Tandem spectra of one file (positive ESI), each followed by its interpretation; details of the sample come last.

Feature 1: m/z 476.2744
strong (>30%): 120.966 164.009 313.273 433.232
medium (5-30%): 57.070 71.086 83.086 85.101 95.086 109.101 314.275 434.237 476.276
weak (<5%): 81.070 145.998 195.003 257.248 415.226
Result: Ion C21H44NNaO7P+, likely [M+Na]+ of C21H44NO7P; structure open. Class: Glycerophospholipids. RT 6.1 min.
Fragment ions: 57.070: C4H9+; 71.086: C5H11+; 81.070: C6H9+; 83.086: C6H11+; 85.101: C6H13+; 95.086: C7H11+; 109.101: C8H13+; 164.009: C2H8NNaO4P+; 257.248: C16H33O2+; 313.273: C19H37O3+; 433.232: C19H39NaO7P+ (C2H5N lost); 476.276: C21H44NNaO7P+ (precursor)

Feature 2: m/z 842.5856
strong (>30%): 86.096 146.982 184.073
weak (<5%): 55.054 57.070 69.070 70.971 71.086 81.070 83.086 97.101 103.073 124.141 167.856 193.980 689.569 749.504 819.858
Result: A weak lead: PC 38:4;O2, C46H84NO10P, [M+H]+. RT 7.3 min.
Fragment ions: 57.070: C4H9+; 69.070: C5H9+; 86.096: C5H12N+; 184.073: C5H15NO4P+

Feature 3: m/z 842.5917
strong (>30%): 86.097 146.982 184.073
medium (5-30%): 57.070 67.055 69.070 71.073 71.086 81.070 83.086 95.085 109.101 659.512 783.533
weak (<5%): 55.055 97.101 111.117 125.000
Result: A weak lead: PC 38:4;O2, C46H84NO10P, [M+H]+. RT 8.3 min.
Fragment ions: 57.070: C4H9+; 67.055: C5H7+; 69.070: C5H9+; 71.086: C5H11+; 81.070: C6H9+; 83.086: C6H11+; 86.097: C5H12N+; 95.085: C7H11+; 109.101: C8H13+; 111.117: C8H15+; 125.000: C2H6O4P+; 184.073: C5H15NO4P+

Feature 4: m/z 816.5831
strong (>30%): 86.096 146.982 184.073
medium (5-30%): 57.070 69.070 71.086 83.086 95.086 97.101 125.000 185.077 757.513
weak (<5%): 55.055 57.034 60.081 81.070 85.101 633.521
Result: Fragments with one fitting formula: 97.101 C7H13+, 95.086 C7H11+, 86.096 C5H12N+, 83.086 C6H11+, 71.086 C5H11+, 69.070 C5H9+, 57.070 C4H9+. RT 7.3 min.

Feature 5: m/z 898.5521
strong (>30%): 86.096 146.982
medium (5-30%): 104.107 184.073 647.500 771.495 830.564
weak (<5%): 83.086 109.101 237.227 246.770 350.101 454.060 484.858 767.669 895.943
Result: Fragments with one fitting formula: 104.107 C5H14NO+, 86.096 C5H12N+. RT 7.6 min.

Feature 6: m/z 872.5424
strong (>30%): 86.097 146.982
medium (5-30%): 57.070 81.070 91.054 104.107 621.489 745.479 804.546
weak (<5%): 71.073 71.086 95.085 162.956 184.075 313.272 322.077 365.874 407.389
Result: Fragments with one fitting formula: 104.107 C5H14NO+, 91.054 C7H7+, 86.097 C5H12N+, 81.070 C6H9+, 57.070 C4H9+. RT 6.5 min.

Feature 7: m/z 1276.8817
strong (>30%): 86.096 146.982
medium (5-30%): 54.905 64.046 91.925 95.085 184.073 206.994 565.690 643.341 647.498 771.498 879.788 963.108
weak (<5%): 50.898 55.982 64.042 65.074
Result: Fragments with one fitting formula: 95.085 C7H11+, 86.096 C5H12N+. RT 7.6 min.

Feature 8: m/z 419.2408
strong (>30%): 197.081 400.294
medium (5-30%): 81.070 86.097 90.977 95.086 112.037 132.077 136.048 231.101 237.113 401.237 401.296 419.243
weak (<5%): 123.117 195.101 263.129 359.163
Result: Fragments with one fitting formula: 95.086 C7H11+, 86.097 C5H12N+, 81.070 C6H9+. RT 6.7 min.

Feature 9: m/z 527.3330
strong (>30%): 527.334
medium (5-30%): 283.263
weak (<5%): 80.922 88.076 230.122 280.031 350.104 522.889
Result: Tentative composition C30H48NaO6+. This ion alone may not settle the call. RT 7.8 min.

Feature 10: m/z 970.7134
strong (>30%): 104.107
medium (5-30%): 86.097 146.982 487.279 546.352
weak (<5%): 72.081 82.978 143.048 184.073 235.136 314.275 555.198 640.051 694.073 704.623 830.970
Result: Fragments with one fitting formula: 104.107 C5H14NO+, 86.097 C5H12N+. RT 6.9 min.

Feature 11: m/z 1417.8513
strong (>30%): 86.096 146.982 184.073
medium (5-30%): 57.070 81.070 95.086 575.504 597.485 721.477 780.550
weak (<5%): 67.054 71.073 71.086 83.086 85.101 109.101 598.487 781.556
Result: Fragments with one fitting formula: 95.086 C7H11+, 86.096 C5H12N+, 81.070 C6H9+, 57.070 C4H9+. RT 8.1 min.

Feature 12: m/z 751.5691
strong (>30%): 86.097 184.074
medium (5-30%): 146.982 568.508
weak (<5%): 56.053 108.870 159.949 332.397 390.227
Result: Tentative composition C41H81N2NaO6P+. This scan alone may not settle the call. RT 8.8 min.
Fragment ions: 86.097: C5H12N+; 146.982: C2H5NaO4P+

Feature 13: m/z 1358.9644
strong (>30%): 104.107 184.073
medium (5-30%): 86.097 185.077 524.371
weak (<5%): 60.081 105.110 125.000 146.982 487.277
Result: Fragments with one fitting formula: 104.107 C5H14NO+, 86.097 C5H12N+. RT 7.0 min.

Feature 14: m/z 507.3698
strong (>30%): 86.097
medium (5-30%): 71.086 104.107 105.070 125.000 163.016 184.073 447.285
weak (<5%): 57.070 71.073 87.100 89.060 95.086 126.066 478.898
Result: Fragments with one fitting formula: 105.070 C8H9+, 104.107 C5H14NO+, 86.097 C5H12N+, 71.086 C5H11+. RT 6.9 min.

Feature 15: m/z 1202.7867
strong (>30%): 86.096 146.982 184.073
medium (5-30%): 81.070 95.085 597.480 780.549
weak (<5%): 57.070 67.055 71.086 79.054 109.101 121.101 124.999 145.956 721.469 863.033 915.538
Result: Fragments with one fitting formula: 95.085 C7H11+, 86.096 C5H12N+, 81.070 C6H9+. RT 8.0 min.

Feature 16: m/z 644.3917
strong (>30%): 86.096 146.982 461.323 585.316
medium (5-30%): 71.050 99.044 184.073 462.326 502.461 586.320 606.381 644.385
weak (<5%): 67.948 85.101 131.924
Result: Ion formula C31H60NNaO9P+; adduct and structure open. Class: Glycerophospholipids. RT 7.3 min.
Fragment ions: 71.050: C4H7O+; 85.101: C6H13+; 86.096: C5H12N+; 99.044: C5H7O2+; 146.982: C2H5NaO4P+; 461.323: C26H46NaO5+; 585.316: C28H51NaO9P+ (C3H9N lost); 644.385: C31H60NNaO9P+ (precursor)

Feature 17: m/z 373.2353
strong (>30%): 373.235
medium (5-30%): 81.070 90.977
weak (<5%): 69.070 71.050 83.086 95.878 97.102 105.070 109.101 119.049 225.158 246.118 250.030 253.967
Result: Tentative composition C21H34NaO4+. This ion alone may not settle the call. RT 6.7 min.
Fragment ions: 69.070: C5H9+; 71.050: C4H7O+; 81.070: C6H9+; 83.086: C6H11+; 97.102: C7H13+; 105.070: C8H9+; 109.101: C8H13+; 119.049: C8H7O+; 373.235: C21H34NaO4+ (precursor)

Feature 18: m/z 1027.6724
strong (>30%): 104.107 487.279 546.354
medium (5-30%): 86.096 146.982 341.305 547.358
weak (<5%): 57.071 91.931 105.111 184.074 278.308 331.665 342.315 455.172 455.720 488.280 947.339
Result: Fragments with one fitting formula: 104.107 C5H14NO+, 86.096 C5H12N+. RT 6.9 min.

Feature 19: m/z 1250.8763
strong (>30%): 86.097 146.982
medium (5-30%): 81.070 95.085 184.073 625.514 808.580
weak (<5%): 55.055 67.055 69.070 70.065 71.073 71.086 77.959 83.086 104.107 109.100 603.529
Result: Tentative composition C66H124NO20+. This ion alone may not settle the call. Some main peaks are unassigned, so the spectrum may be mixed. RT 6.7 min.

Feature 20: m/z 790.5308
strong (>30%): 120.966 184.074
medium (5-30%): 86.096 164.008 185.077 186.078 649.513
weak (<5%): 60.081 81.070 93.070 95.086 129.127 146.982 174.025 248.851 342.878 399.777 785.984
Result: Tentative composition C43H78NNaO8P+. RT 9.2 min.
Fragment ions: 86.096: C5H12N+; 95.086: C7H11+; 146.982: C2H5NaO4P+; 164.008: C2H8NNaO4P+

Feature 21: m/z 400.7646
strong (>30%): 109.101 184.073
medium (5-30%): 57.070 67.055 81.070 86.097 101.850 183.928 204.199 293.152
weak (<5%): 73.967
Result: Fragments with one fitting formula: 109.101 C8H13+, 86.097 C5H12N+, 81.070 C6H9+, 67.055 C5H7+, 57.070 C4H9+. RT 8.5 min.

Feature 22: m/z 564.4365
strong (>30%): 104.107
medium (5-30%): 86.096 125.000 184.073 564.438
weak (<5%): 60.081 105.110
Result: Ion C30H63NO6P+, likely [M+H]+ of C30H62NO6P; structure open. Class: Glycerophospholipids. RT 7.9 min.
Fragment ions: 60.081: C3H10N+; 86.096: C5H12N+; 104.107: C5H14NO+; 125.000: C2H6O4P+; 184.073: C5H15NO4P+; 564.438: C30H63NO6P+ (precursor)

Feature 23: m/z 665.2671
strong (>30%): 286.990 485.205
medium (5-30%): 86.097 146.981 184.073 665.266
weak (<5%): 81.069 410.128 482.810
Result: Losses from the precursor: C6H12O6 to 485.205. Fragments with one fitting formula: 86.097 C5H12N+. RT 5.9 min.

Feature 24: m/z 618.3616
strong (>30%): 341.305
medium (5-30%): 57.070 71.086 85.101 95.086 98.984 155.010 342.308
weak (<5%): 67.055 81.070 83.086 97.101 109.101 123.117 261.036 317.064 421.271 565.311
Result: Probably LPI 18:0, C27H53O12P, as [M+NH4]+. RT 6.8 min.
Fragment ions: 57.070: C4H9+; 71.086: C5H11+; 81.070: C6H9+; 85.101: C6H13+; 95.086: C7H11+; 98.984: H4O4P+; 155.010: C3H8O5P+; 341.305: C21H41O3+

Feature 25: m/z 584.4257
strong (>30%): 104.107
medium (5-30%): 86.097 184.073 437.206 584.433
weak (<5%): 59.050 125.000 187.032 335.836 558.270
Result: Fragments with one fitting formula: 104.107 C5H14NO+, 86.097 C5H12N+. RT 7.2 min.
